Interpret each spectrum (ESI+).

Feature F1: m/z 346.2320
93.070 9 C7H9+
96.044 10 C5H6NO+
109.078 11
110.070 18 C5H8N3+
120.099 10
123.919 11
126.093 10
126.129 16
137.088 10
139.158 9
142.125 13
143.119 10
144.085 11
146.096 11 C10H12N+
152.149 14
154.090 11
155.121 9
170.120 9
176.967 10
180.021 9
184.989 10
186.088 9
187.143 100 C9H19N2O2+ loss of C7H13NO3
188.143 24 C13H18N+ loss of C3H14N2O5
188.150 16
198.051 10
226.076 9
226.171 9
245.189 20 C15H23N3+•
256.174 10
275.859 10
276.123 10
288.095 9
314.137 9
327.142 10
341.257 14
Annotation: Best ion formula, uncertain: C16H32N3O5+. A better scan would help confirm this. Elutes at 201 s.
Possible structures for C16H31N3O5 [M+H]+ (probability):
  Thr-Ile-Leu, CCC(C)C(NC(=O)C(N)C(C)O)C(=O)NC(CC(C)C)C(=O)O 0.05
  Thr-Ile-Ile, CCC(C)C(NC(=O)C(NC(=O)C(N)C(C)O)C(C)CC)C(=O)O 0.04
  Thr-Leu-Ile, CCC(C)C(NC(=O)C(CC(C)C)NC(=O)C(N)C(C)O)C(=O)O 0.03
  other 0.88

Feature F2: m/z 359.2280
96.079 18 C6H10N+
98.024 20 C4H4NO2+
110.024 17 C5H4NO2+
111.028 11 C2H7O5+
113.108 23 C6H13N2+
114.086 12
120.079 16 C8H10N+
129.103 15
132.105 24
138.092 30
141.101 77 C7H13N2O+
142.085 15
155.117 100 C8H15N2O+
156.102 44 C8H14NO2+
156.122 12
161.127 11
166.086 23 C9H12NO2+ loss of C7H19N3O3
178.048 10 C7H6N4O2+•
183.113 84
200.139 99 C9H18N3O2+ loss of C7H13NO3
200.176 10 C10H22N3O+ loss of C6H9NO4
201.122 85 C9H17N2O3+ loss of C7H14N2O2
211.102 13
216.116 11
223.025 24
227.123 11
228.133 14 C10H18N3O3+ loss of C6H13NO2
241.036 19
244.158 10 C15H20N2O+•
245.182 12
255.166 19 C8H23N4O5+ loss of C8H8
256.179 11
267.134 11 C13H19N2O4+ loss of C3H12N2O
275.064 10
279.176 24
280.175 10
Annotation: Tentatively Asn-Ile-Leu, CCC(C)C(NC(=O)C(N)CC(N)=O)C(=O)NC(CC(C)C)C(=O)O or a related isomer (C16H30N4O5, [M+H]+). Class: Polypeptides. Elutes at 202 s.

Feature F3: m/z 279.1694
91.053 6 C7H7+ loss of C8H16N2O3
93.071 3
97.103 3
102.048 2
103.054 32 C8H7+ loss of C7H16N2O3
104.064 4
107.070 3
118.066 3
120.081 100 C8H10N+ loss of C7H13NO3
121.085 8
123.040 2
123.082 3
133.104 3
137.067 2
139.841 3
142.014 2
145.074 3
149.022 10 C8H5O3+ loss of C7H18N2
150.107 3
166.059 3
166.085 5 C9H12NO2+ loss of C6H11NO
180.144 3
184.924 3
187.009 3
191.078 4
197.062 4
201.148 3
207.056 3
209.046 3
219.101 3
220.094 2
221.126 3
234.126 6
235.127 3
243.088 3
249.143 3
Annotation: Tentatively 2-[[(2S)-2-amino-3-phenylpropanoyl]amino]hexanoic acid, CCCCC(NC(=O)C(N)Cc1ccccc1)C(=O)O or a related isomer (C15H22N2O3, [M+H]+). Elutes at 207 s.

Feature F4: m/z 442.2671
56.016 10
111.093 15
116.067 21
120.082 9
128.029 9
129.104 10
140.858 9
142.083 9
168.086 9
168.140 10
170.067 10
171.029 9
182.097 10
183.110 13
183.150 12
186.123 30 C8H16N3O2+
187.058 10
187.107 19 C8H15N2O3+
199.111 9 C14H15O+
200.143 10 C14H18N+
201.121 12
214.118 100 C9H16N3O3+
215.137 20
229.155 19 C11H21N2O3+
232.115 9
250.958 9
277.026 16
283.175 12 C15H25NO4+•
284.094 10
299.211 11 C19H27N2O+ loss of C6H9NO3
311.105 10
311.136 10 C18H19N2O3+ loss of C7H17NO
331.217 13 C23H27N2+ loss of C2H9NO4
358.984 9
415.196 9
421.171 10
Annotation: Best ion formula, uncertain: C25H36N3O4+. A better scan would help confirm this. Elutes at 210 s.
Possible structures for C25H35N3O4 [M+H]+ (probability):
  NCCCCN(CCCNC(=O)CCc1ccc(O)cc1)C(=O)CCc1ccc(O)cc1 (in silico) 0.07
  O=C(CCc1ccc(O)cc1)NCCCCNCCCNC(=O)CCc1ccc(O)cc1 (in silico) 0.03
  other 0.90

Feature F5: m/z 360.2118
93.047 7
102.058 10
109.064 8 C7H9O+
111.073 11
113.107 8 C6H13N2+
120.080 15 C8H10N+
121.081 9
122.061 7
132.104 7
135.070 7
141.100 19
142.055 8
142.121 7
150.090 10
156.102 28 C8H14NO2+
166.084 7
168.074 13
178.132 10
183.111 12
183.150 7
194.090 7
195.147 7 C11H19N2O+ loss of C5H11NO5
201.122 100 C9H17N2O3+ loss of C7H13NO3
202.128 8
215.140 8
223.156 14 C13H21NO2+•
224.157 13
226.156 7
231.137 8 C15H19O2+ loss of CH11N3O4
245.182 9
248.116 7
251.153 8
270.020 7
284.074 7
314.874 7
358.160 10
Annotation: Best ion formula, uncertain: C16H30N3O6+. A better scan would help confirm this. Elutes at 222 s.

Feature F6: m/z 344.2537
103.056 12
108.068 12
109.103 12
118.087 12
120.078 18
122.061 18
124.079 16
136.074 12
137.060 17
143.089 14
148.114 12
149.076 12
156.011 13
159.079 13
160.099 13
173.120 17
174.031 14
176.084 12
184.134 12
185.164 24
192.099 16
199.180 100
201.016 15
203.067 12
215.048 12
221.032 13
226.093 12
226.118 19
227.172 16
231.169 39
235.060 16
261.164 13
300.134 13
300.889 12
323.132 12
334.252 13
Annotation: Best ion formula, uncertain: C17H34N3O4+. A better scan would help confirm this. Elutes at 226 s.

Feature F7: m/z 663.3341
141.102 32 C7H13N2O+
169.097 36 C8H13N2O2+
170.101 11
171.111 10
187.101 8
189.122 23 C8H17N2O3+
199.108 21 C9H15N2O3+
215.138 9 C10H19N2O3+
219.074 13
229.152 20
230.162 14
231.109 14 C8H15N4O4+
240.168 8
249.123 45 C13H17N2O3+
252.133 11 C12H18N3O3+
259.108 10 C14H15N2O3+
270.144 11 C12H20N3O4+
277.117 26 C14H17N2O4+
286.175 100 C13H24N3O4+
287.176 35
318.138 10
337.217 9
342.119 10
342.145 11 C18H20N3O4+
360.155 11 C18H22N3O5+
361.159 8
369.216 10 C22H29N2O3+
378.165 9 C18H24N3O6+
387.226 16 C22H31N2O4+
388.223 8 C21H30N3O4+
457.235 9
470.734 8
516.273 8
622.013 11
645.319 10 C31H45N6O9+ loss of H2O
663.333 10 C31H47N6O10+ precursor
Annotation: Ion C31H47N6O10+, likely [M+H]+ of C31H46N6O10; structure open. Elutes at 229 s.
Possible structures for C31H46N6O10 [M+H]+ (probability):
  CC(NC(=O)C1CCCN1C(=O)C(NC(=O)C(Cc1ccccc1)NC(=O)C(N)CCC(=O)O)C(C)O)C(=O)NC(C(=O)O)C(C)C (in silico) 0.19
  other 0.81

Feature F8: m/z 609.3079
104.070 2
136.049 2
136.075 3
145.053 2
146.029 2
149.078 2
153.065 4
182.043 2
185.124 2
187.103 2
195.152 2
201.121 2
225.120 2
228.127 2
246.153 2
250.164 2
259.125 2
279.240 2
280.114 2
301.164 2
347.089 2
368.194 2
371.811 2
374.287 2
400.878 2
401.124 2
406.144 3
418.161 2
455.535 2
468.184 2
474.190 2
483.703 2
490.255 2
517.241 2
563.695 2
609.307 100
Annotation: Best ion formula, uncertain: C26H50NaO14+. Another ion of the same compound would help confirm this. Elutes at 234 s.

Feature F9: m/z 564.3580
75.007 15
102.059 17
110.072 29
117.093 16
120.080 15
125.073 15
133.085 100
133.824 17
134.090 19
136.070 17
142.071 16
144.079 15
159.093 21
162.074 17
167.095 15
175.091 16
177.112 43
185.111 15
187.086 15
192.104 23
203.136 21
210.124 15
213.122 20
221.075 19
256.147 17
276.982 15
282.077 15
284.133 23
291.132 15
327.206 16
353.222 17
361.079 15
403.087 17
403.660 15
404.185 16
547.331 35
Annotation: The ion is C24H54NO13+. A better scan would help confirm this. Elutes at 235 s.

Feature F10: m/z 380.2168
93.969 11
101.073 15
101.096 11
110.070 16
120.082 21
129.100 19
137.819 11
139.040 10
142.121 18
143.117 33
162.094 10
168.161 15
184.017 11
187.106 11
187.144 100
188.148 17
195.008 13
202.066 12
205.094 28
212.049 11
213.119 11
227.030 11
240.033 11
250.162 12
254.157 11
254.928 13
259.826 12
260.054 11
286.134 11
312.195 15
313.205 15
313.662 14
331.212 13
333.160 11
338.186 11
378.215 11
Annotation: Best ion formula, uncertain: C19H30N3O5+. Elutes at 237 s.

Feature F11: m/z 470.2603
101.072 37
117.034 13
130.066 20
132.101 19 C6H14NO2+
132.123 17
145.026 14
153.048 15
155.116 17
166.091 14
177.053 53 C8H7N3O2+•
178.059 13
183.112 100 C9H15N2O2+
184.119 39 C7H14N5O+
186.133 13
197.128 43 C10H17N2O2+
199.108 32 C9H15N2O3+
206.117 21 C12H16NO2+
211.108 22 C13H13N3+•
215.138 34 C10H19N2O3+
225.098 15 C9H13N4O3+
227.102 26 C10H15N2O4+
228.137 18 C15H18NO+
229.155 27 C11H21N2O3+
242.150 55 C11H20N3O3+
243.132 51 C11H19N2O4+
247.084 14
261.145 13 C11H21N2O5+
263.054 13
295.080 13 C14H15O7+ loss of C7H21N5
327.147 24 C19H21NO4+•
327.655 13
330.213 15 C14H28N5O4+ loss of C7H8O3
330.950 16
331.084 14
344.122 14
358.204 19
Annotation: Best ion formula, uncertain: C21H36N5O7+. Elutes at 240 s.

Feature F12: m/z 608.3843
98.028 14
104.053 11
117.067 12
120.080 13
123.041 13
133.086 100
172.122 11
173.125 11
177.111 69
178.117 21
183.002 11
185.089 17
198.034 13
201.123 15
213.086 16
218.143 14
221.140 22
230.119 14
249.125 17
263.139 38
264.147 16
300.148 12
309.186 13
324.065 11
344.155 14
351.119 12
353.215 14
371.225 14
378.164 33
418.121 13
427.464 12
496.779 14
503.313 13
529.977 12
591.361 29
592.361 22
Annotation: Best ion formula, uncertain: C26H58NO14+. Elutes at 243 s.

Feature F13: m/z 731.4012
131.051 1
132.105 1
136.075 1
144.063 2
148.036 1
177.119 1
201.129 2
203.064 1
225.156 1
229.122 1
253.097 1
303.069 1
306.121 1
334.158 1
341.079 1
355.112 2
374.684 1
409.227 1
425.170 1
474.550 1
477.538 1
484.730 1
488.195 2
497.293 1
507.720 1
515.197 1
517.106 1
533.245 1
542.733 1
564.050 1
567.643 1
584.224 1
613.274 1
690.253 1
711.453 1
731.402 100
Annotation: Best ion formula, uncertain: C31H64NaO17+. Another ion of the same compound would help confirm this. Elutes at 247 s.

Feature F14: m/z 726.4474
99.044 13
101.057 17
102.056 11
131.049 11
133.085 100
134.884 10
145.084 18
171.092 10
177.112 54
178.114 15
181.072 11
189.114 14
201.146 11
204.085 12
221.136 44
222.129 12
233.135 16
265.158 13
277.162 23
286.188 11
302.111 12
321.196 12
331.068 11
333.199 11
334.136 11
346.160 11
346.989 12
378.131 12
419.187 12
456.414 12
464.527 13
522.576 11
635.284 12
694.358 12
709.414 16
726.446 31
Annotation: Best ion formula, uncertain: C31H68NO17+. A better scan would help confirm this. Elutes at 248 s.

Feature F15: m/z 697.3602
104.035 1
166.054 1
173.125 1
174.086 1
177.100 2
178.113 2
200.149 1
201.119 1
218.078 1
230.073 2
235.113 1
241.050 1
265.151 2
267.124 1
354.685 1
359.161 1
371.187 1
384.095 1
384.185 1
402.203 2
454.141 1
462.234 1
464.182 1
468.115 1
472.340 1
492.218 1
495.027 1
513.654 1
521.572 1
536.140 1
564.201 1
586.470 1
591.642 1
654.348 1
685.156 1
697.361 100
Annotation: The ion is C30H58NaO16+. Another ion of the same compound would help confirm this. Elutes at 249 s.

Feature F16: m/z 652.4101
117.092 11
120.085 10
129.124 10
131.075 12
133.085 100 C6H13O3+
134.093 14
135.089 9
173.128 10
175.099 16 C11H13NO+•
177.111 96 C8H17O4+
180.104 9
182.102 9 C6H16NO5+
217.026 9
219.122 14 C10H19O5+
221.135 18
226.118 9
263.140 9
265.166 9
278.086 9 C10H16NO8+
306.194 12
310.183 10
321.219 11 C23H29O+
327.218 10 C21H29NO2+•
350.138 10
355.959 10
367.206 9
396.159 12
422.085 9
437.168 9
477.103 10
502.217 10
522.172 10
538.186 10
579.721 9
614.683 10
635.382 26 C28H59O15+ loss of NH3
Annotation: Likely HO-PEG14-OH, OCCOCCOCCOCCOCCOCCOCCOCCOCCOCCOCCOCCOCCOCCO (C28H58O15, [M+NH4]+). Elutes at 251 s.
Possible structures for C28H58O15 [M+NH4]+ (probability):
  HO-PEG14-OH, OCCOCCOCCOCCOCCOCCOCCOCCOCCOCCOCCOCCOCCOCCO 0.85
  other 0.15

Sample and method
The study covers: Homo sapiens, Rattus norvegicus
Acquired on: maXis
Preparation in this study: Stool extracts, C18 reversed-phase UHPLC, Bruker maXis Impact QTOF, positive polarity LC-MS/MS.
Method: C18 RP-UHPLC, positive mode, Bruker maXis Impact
Material: stool
Study: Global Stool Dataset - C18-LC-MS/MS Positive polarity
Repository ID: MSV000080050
